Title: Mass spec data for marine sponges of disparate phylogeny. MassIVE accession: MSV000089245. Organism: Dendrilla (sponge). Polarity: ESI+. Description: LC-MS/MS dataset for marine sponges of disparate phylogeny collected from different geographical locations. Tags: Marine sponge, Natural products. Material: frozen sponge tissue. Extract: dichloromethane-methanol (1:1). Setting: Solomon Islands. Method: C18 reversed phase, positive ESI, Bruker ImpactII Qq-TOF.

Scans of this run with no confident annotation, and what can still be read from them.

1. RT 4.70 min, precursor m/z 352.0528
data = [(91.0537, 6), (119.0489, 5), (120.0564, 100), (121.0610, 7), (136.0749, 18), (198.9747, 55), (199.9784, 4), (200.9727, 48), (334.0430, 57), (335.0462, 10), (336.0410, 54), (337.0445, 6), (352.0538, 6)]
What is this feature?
Neutral losses: H2O to 334.0430. Fragments with one fitting formula: 91.0537 C7H7+. Formula: undetermined. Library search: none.

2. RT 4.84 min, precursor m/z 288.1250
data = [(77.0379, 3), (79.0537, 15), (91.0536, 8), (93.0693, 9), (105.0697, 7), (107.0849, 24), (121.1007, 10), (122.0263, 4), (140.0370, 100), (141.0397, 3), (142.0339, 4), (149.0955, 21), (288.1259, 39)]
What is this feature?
Ion formula probably C13H22NO4S+.
Peak assignments: 79.0537: C6H7+; 91.0536: C7H7+; 93.0693: C7H9+; 105.0697: C8H9+; 107.0849: C8H11+; 121.1007: C9H13+; 122.0263: C3H8NO2S+; 140.0370: C3H10NO3S+; 149.0955: C10H13O+; 288.1259: C13H22NO4S+ (precursor)

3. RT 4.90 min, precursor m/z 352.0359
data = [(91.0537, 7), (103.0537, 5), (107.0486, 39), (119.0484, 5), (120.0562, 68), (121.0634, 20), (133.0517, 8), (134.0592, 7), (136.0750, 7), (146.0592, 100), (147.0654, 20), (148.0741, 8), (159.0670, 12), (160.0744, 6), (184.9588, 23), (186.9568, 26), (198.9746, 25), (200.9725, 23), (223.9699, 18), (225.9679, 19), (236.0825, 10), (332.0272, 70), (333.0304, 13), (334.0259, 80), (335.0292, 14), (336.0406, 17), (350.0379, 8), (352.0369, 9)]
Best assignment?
Neutral losses: H2O to 334.0259. Fragments with one fitting formula: 91.0537 C7H7+. Formula: undetermined. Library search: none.
